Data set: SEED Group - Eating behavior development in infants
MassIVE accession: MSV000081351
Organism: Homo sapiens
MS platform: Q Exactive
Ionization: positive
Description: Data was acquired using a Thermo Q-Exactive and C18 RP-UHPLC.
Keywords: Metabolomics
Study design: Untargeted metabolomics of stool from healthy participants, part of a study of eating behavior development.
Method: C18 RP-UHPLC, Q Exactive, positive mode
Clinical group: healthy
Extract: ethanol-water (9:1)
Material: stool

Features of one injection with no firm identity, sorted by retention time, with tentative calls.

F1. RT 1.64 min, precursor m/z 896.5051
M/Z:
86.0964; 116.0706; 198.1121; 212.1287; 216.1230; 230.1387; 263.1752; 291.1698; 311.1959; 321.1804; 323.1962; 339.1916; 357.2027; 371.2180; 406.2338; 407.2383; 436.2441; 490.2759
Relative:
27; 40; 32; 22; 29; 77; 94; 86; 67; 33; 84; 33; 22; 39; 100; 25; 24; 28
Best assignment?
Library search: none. Formula: undetermined. Low-mass fragments fit 116.0706 C5H10NO2+, 86.0964 C5H12N+.

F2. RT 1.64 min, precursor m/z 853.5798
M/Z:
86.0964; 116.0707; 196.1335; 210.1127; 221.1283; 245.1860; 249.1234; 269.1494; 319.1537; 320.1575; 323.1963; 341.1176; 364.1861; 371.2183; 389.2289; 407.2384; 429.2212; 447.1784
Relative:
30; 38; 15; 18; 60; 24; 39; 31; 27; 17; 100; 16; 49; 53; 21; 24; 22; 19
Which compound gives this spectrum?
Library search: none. Formula: undetermined. Low-mass fragments fit 116.0707 C5H10NO2+, 86.0964 C5H12N+.

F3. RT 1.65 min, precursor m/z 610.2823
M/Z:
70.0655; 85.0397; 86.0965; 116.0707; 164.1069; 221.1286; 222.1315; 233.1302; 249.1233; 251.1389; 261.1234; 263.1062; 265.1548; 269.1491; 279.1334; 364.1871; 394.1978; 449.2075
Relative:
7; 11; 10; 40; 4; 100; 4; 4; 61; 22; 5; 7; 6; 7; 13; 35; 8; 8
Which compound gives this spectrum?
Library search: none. Formula: undetermined. Low-mass fragments fit 116.0707 C5H10NO2+, 86.0965 C5H12N+, 85.0397 C3H5N2O+, 70.0655 C4H8N+.

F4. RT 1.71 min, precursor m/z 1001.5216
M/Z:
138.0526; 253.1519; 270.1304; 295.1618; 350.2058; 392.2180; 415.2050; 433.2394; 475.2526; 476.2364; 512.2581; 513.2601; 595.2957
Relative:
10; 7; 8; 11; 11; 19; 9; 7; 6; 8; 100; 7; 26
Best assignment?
Tentative composition C44H78N6NaO18+. Another ion of the same compound would help confirm this.
Peaks: 138.0526: C5H9NNaO2+

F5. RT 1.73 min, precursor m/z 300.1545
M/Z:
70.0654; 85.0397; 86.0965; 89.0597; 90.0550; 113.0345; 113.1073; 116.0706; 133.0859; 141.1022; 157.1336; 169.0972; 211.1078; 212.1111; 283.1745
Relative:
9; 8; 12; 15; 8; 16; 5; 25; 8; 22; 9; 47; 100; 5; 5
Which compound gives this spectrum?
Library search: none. Candidate ion formulas, none certain: C13H22N3O5+ 0.86. The first would be C13H21N3O5 as [M+H]+. Assuming C13H22N3O5+: peaks explained: 211.1078 C10H15N2O3+, 169.0972 C8H13N2O2+, 157.1336 C8H17N2O+, 141.1022 C7H13N2O+, 116.0706 C5H10NO2+, 113.1073 C6H13N2+, 113.0345 C4H5N2O2+, 90.0550 C3H8NO2+, 89.0597 C4H9O2+, 86.0965 C5H12N+, 85.0397 C3H5N2O+, 70.0654 C4H8N+.

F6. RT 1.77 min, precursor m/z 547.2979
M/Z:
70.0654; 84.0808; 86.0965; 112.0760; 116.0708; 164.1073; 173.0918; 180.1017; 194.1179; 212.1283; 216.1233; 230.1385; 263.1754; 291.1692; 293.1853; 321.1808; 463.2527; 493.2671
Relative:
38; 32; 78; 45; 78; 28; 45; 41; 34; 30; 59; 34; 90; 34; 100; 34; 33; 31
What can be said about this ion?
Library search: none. Candidate ion formulas, none certain: C27H44N2NaO8+ 0.27. Precursor loses 3 H2O to 493.2671. Low-mass fragments fit 173.0918 C7H13N2O3+, 164.1073 C10H14NO+, 116.0708 C5H10NO2+, 112.0760 C6H10NO+, 86.0965 C5H12N+, 84.0808 C5H10N+, 70.0654 C4H8N+.

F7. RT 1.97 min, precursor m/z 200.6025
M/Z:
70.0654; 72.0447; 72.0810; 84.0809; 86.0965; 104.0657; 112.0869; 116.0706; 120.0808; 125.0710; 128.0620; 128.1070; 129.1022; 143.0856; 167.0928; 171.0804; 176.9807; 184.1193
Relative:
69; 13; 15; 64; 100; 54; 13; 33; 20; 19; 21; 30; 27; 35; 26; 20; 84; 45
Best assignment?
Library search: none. Formula: undetermined.

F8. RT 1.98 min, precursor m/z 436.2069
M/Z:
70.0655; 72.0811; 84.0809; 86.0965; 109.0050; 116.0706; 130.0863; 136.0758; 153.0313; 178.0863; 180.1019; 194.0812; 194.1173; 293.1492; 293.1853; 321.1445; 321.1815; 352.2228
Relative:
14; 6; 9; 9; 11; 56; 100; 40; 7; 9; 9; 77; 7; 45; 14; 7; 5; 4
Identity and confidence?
Tentative composition C21H30N3O7+.
Peaks: 70.0655: C4H8N+; 72.0811: C4H10N+; 84.0809: C5H10N+; 86.0965: C5H12N+; 116.0706: C5H10NO2+; 130.0863: C6H12NO2+; 136.0758: C8H10NO+; 178.0863: C10H12NO2+; 180.1019: C10H14NO2+; 194.0812: C10H12NO3+; 194.1173: C11H16NO2+; 293.1492: C15H21N2O4+; 293.1853: C16H25N2O3+; 321.1445: C16H21N2O5+; 321.1815: C17H25N2O4+; 352.2228: C18H30N3O4+ (C3O3 lost)

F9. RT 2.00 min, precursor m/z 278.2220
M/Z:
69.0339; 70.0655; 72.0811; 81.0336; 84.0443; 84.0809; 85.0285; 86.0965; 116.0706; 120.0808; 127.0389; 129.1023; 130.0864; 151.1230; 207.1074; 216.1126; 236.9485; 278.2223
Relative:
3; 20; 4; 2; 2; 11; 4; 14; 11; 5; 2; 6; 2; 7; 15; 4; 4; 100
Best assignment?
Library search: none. Formula: undetermined. Low-mass fragments fit 151.1230 C9H15N2+, 129.1023 C6H13N2O+, 120.0808 C8H10N+, 86.0965 C5H12N+, 84.0809 C5H10N+, 84.0443 C4H6NO+, 81.0336 C5H5O+, 72.0811 C4H10N+, 70.0655 C4H8N+, 69.0339 C4H5O+.

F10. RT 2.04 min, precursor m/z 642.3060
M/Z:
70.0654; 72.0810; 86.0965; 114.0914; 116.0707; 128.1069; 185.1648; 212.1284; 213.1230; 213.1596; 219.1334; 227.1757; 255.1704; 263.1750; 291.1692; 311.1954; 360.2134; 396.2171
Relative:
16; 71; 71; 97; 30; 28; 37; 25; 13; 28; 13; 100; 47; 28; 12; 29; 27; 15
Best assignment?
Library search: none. Formula: undetermined. Low-mass fragments fit 128.1069 C7H14NO+, 116.0707 C5H10NO2+, 114.0914 C6H12NO+, 86.0965 C5H12N+, 72.0810 C4H10N+, 70.0654 C4H8N+.

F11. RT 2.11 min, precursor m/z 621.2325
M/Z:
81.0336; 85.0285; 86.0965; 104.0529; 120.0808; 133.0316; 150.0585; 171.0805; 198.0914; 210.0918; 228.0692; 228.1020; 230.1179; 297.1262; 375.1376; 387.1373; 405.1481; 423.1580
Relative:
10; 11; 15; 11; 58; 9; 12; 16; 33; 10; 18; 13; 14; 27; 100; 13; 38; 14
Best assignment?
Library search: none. Formula: undetermined. Precursor loses C12H20O10 to 297.1262. Low-mass fragments fit 120.0808 C8H10N+, 86.0965 C5H12N+, 85.0285 C4H5O2+, 81.0336 C5H5O+.

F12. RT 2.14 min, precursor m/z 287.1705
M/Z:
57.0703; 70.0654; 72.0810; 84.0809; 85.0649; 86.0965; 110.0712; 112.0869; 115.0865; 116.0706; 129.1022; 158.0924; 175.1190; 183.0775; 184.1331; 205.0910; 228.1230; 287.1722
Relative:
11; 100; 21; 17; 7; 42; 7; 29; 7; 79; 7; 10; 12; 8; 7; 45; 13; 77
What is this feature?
Ion C12H23N4O4+, likely [M+H]+ of C12H22N4O4; structure open. Likely class: Carboxylic acids and derivatives.
Peaks: 57.0703: C4H9+; 70.0654: C4H8N+; 72.0810: C4H10N+; 84.0809: C5H10N+; 85.0649: C5H9O+; 86.0965: C5H12N+; 110.0712: C5H8N3+; 112.0869: C5H10N3+; 115.0865: C5H11N2O+; 116.0706: C5H10NO2+; 129.1022: C6H13N2O+; 158.0924: C6H12N3O2+; 175.1190: C6H15N4O2+; 184.1331: C10H18NO2+; 228.1230: C11H18NO4+ (CH5N3 lost); 287.1722: C12H23N4O4+ (precursor)

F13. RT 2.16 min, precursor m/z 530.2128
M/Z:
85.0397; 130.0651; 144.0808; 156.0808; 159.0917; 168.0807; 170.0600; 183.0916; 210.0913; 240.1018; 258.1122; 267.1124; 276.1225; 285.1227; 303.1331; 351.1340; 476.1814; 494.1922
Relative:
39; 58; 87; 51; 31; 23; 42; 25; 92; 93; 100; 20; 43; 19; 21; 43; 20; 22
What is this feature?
Ion C26H32N3O9+, likely [M+H]+ of C26H31N3O9; structure open.
Peaks: 85.0397: C3H5N2O+; 130.0651: C9H8N+; 144.0808: C10H10N+; 156.0808: C11H10N+; 159.0917: C10H11N2+; 168.0807: C12H10N+; 170.0600: C11H8NO+; 183.0916: C12H11N2+; 210.0913: C14H12NO+; 240.1018: C15H14NO2+; 258.1122: C15H16NO3+; 267.1124: C16H15N2O2+; 276.1225: C15H18NO4+; 285.1227: C16H17N2O3+; 303.1331: C16H19N2O4+; 351.1340: C20H19N2O4+; 476.1814: C26H26N3O6+ (3 H2O lost); 494.1922: C26H28N3O7+ (2 H2O lost)
Candidates for C26H31N3O9 [M+H]+, with the chance of each: NC(Cc1cn(C2OC(CO)C(O)C(O)C2O)c2ccccc12)C(=O)NC(Cc1ccc(O)cc1)C(=O)O (in silico) 0.06; NC(Cc1c(C2OC(CO)C(O)C(O)C2O)[nH]c2ccccc12)C(=O)NC(Cc1ccc(O)cc1)C(=O)O (in silico) 0.05; none of these 0.89

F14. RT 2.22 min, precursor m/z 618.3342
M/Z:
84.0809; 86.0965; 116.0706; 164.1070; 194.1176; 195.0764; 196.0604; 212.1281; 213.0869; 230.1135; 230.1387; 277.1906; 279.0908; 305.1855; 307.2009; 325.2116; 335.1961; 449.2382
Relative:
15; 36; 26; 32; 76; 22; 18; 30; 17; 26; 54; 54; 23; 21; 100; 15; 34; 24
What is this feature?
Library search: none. Formula: undetermined. Low-mass fragments fit 164.1070 C10H14NO+, 116.0706 C5H10NO2+, 86.0965 C5H12N+, 84.0809 C5H10N+.

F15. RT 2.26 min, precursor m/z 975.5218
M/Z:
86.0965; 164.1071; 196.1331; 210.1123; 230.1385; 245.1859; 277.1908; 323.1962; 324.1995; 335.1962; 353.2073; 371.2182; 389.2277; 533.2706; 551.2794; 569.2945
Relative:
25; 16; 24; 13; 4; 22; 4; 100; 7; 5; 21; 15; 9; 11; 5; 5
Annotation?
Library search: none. Formula: undetermined. Low-mass fragments fit 164.1071 C10H14NO+, 86.0965 C5H12N+.

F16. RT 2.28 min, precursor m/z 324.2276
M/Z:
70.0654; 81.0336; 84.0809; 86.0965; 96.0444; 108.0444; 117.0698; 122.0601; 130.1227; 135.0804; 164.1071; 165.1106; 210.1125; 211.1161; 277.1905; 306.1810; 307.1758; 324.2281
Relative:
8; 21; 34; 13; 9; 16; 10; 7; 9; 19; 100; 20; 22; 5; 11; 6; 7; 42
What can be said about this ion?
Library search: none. Candidate ion formulas, none certain: C17H30N3O3+ 0.60. The first would be C17H29N3O3 as [M+H]+. Assuming C17H30N3O3+: main product ions: 277.1905 C16H25N2O2+, 210.1125 C11H16NO3+, 164.1071 C10H14NO+, 135.0804 C9H11O+, 130.1227 C7H16NO+, 122.0601 C7H8NO+, 117.0698 C9H9+, 108.0444 C6H6NO+, 96.0444 C5H6NO+, 86.0965 C5H12N+, 84.0809 C5H10N+, 81.0336 C5H5O+, 70.0654 C4H8N+.

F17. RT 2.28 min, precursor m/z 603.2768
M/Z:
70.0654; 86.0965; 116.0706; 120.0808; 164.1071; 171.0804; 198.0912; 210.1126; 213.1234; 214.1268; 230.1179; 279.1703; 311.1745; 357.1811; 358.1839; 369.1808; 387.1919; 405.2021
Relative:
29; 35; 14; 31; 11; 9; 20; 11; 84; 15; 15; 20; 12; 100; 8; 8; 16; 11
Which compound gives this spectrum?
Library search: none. Formula: undetermined. Precursor loses C12H20O10 to 279.1703. Low-mass fragments fit 164.1071 C10H14NO+, 120.0808 C8H10N+, 116.0706 C5H10NO2+, 86.0965 C5H12N+, 70.0654 C4H8N+.

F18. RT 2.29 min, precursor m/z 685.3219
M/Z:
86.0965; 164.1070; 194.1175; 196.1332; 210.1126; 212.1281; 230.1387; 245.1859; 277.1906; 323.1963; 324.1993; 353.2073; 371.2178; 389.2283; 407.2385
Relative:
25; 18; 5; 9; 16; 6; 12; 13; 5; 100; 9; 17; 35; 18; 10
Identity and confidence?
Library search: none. Formula: undetermined. Low-mass fragments fit 164.1070 C10H14NO+, 86.0965 C5H12N+.

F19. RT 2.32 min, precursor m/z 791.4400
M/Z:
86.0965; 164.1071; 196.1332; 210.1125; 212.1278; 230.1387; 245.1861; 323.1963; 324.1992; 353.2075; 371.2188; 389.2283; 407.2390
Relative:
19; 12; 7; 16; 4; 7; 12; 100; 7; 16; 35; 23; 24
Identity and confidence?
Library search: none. Formula: undetermined. Low-mass fragments fit 164.1071 C10H14NO+, 86.0965 C5H12N+.

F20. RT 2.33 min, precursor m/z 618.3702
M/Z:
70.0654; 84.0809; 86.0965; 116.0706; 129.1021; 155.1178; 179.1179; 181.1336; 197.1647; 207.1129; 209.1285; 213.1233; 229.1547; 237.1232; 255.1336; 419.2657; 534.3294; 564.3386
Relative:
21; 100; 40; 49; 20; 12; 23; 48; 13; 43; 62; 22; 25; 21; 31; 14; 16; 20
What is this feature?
Ion C28H52N5O10+, likely [M+H]+ of C28H51N5O10; structure open.
Peaks: 70.0654: C4H8N+; 84.0809: C5H10N+; 86.0965: C5H12N+; 116.0706: C5H10NO2+; 129.1021: C6H13N2O+; 155.1178: C8H15N2O+; 179.1179: C10H15N2O+; 181.1336: C10H17N2O+; 197.1647: C11H21N2O+; 207.1129: C11H15N2O2+; 209.1285: C11H17N2O2+; 213.1233: C10H17N2O3+; 229.1547: C11H21N2O3+; 237.1232: C12H17N2O3+; 255.1336: C12H19N2O4+; 419.2657: C21H39O8+; 564.3386: C28H46N5O7+ (3 H2O lost)

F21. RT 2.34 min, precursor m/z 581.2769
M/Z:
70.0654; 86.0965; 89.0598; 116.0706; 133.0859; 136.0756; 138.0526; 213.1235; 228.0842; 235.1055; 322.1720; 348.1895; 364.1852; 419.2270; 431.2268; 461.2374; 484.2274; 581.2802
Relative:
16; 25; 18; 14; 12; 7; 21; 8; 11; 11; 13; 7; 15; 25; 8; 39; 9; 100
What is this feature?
Ion C25H42N4NaO10+, likely [M+Na]+ of C25H42N4O10; structure open.
Peaks: 70.0654: C4H8N+; 86.0965: C5H12N+; 89.0598: C4H9O2+; 116.0706: C5H10NO2+; 136.0756: C8H10NO+; 138.0526: C5H9NNaO2+; 213.1235: C10H17N2O3+; 228.0842: C8H15NNaO5+; 235.1055: C10H16N2NaO3+; 348.1895: C16H27N3NaO4+; 419.2270: C19H32N4NaO5+; 581.2802: C25H42N4NaO10+ (precursor)

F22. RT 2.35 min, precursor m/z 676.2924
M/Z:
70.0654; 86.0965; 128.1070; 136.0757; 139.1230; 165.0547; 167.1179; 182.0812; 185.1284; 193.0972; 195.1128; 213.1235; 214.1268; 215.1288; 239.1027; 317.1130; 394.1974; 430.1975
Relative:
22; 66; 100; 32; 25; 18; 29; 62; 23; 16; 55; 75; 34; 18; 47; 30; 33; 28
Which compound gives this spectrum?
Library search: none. Candidate ion formulas, none certain: C29H46N3O15+ 0.08. Low-mass fragments fit 167.1179 C9H15N2O+, 139.1230 C8H15N2+, 136.0757 C8H10NO+, 128.1070 C7H14NO+, 86.0965 C5H12N+, 70.0654 C4H8N+.

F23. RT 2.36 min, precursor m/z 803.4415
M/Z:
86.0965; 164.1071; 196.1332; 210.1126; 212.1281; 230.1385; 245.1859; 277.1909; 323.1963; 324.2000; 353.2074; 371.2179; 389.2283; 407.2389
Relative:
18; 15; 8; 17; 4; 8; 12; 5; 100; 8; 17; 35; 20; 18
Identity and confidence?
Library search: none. Formula: undetermined. Low-mass fragments fit 164.1071 C10H14NO+, 86.0965 C5H12N+.

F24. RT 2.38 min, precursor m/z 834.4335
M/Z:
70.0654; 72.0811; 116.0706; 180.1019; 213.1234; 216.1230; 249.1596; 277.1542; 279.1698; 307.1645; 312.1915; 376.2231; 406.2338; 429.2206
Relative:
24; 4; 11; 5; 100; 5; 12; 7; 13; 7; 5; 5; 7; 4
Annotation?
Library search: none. Formula: undetermined. Low-mass fragments fit 116.0706 C5H10NO2+, 70.0654 C4H8N+.

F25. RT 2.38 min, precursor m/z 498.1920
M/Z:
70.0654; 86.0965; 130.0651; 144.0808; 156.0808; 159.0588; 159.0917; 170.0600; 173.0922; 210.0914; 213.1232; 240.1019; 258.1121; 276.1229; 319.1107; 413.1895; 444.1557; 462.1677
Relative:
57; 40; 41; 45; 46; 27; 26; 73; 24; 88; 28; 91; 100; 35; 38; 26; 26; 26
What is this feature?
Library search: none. Formula: undetermined. Low-mass fragments fit 173.0922 C7H13N2O3+, 159.0917 C10H11N2+, 156.0808 C11H10N+, 144.0808 C10H10N+, 130.0651 C9H8N+, 86.0965 C5H12N+, 70.0654 C4H8N+.
